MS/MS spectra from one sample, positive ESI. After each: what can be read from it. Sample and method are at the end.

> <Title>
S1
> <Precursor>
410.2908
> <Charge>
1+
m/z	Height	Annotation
168.102	0.08	C9H14NO2+
254.175	1.00	C14H24NO3+
255.179	0.17
410.291	0.80	C23H40NO5+ (precursor)
END
Best ion formula, uncertain: C23H40NO5+. This scan alone may not settle the call. It comes off at 233 s.

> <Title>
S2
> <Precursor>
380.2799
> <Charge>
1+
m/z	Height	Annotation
254.175	1.00	C14H24NO3+
255.178	0.19
336.290	0.09	C21H38NO2+
380.279	0.81	C22H38NO4+ (precursor)
END
Best ion formula, uncertain: C22H38NO4+. It comes off at 234 s.

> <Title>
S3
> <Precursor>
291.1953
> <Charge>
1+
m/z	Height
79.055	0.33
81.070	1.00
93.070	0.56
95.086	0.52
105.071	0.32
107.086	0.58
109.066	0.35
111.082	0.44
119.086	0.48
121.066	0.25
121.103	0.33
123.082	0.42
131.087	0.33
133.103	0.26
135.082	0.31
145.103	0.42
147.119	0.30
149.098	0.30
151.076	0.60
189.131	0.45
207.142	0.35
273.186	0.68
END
Ranked ion formulas (unconfirmed): C18H27O3+ 0.82. Under C18H27O3+: main product ions: 273.186 C18H25O2+, 151.076 C9H11O2+, 119.086 C9H11+, 107.086 C8H11+, 95.086 C7H11+, 93.070 C7H9+, 81.070 C6H9+, 79.055 C6H7+. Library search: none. It comes off at 234 s.

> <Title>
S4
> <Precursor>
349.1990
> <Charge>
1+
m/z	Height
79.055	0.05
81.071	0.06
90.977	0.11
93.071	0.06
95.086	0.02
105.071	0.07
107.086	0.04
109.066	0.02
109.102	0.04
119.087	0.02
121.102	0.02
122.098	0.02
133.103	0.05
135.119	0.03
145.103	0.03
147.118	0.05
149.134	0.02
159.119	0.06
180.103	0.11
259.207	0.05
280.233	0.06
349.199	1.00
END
Best ion formula, uncertain: C18H30NaO5+. This ion alone may not settle the call. It comes off at 234 s.

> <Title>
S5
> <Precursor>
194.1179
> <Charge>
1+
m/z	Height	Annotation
89.060	0.02
107.049	0.04	C7H7O+
110.060	0.03	C6H8NO+
113.964	0.18
131.974	0.09
135.044	0.52	C8H7O2+
136.048	0.05
150.055	0.03	C8H8NO2+
164.071	0.12	C9H10NO2+
166.050	0.04
178.050	0.04
194.118	1.00	C11H16NO2+ (precursor)
END
Ion C11H16NO2+, likely [M+H]+ of C11H15NO2; structure open. It comes off at 233 s.

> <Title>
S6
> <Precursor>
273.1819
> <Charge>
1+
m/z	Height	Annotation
81.071	0.15	C6H9+
84.961	0.15
95.087	0.21	C7H11+
105.071	0.18
109.101	0.36	C8H13+
113.060	0.35	C6H9O2+
119.087	0.19
121.103	0.16
133.103	0.16
134.062	0.16
136.112	0.93	C9H14N+
145.103	0.15
147.118	0.14
193.123	0.52	C12H17O2+
196.133	1.00	C11H18NO2+
197.139	0.16
210.951	0.25
214.147	0.20
225.149	0.43
230.158	0.16
232.929	0.49
250.939	0.30
END
Ion C13H25N2O4+, likely [M+NH4]+ of C13H21NO4; structure open. It comes off at 233 s.

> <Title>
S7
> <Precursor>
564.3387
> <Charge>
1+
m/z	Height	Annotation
79.055	0.22	C6H7+
81.070	0.62	C6H9+
93.070	0.31	C7H9+
95.086	0.27	C7H11+
97.065	0.24	C6H9O+
105.070	0.23	C8H9+
107.086	0.35	C8H11+
131.087	0.21
133.103	0.33
135.119	0.36
145.101	0.28	C11H13+
147.117	0.23	C11H15+
149.133	0.30	C11H17+
159.117	0.47	C12H15+
177.130	0.39
184.074	0.27	C9H12O4+•
255.159	0.59	C14H23O4+
269.175	1.00	C15H25O4+
275.201	0.83	C18H27O2+
349.238	0.93
350.241	0.28
367.249	0.80	C21H35O5+
END
Ion C27H50NO11+, likely [M+NH4]+ of C27H46O11; structure open. This scan alone may not settle the call. It comes off at 234 s.

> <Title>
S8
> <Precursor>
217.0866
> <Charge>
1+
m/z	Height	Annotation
189.091	1.00	C12H13O2+
190.095	0.17
217.087	0.60	C13H13O3+ (precursor)
END
Best ion formula, uncertain: C13H13O3+. It comes off at 234 s.

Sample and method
Organism or sample type: Zea mays
MS platform: Q-Exactive
Preparation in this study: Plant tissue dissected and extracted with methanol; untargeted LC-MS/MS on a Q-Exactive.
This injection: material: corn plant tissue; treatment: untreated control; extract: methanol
Study: Corn-Bacillus Interaction V
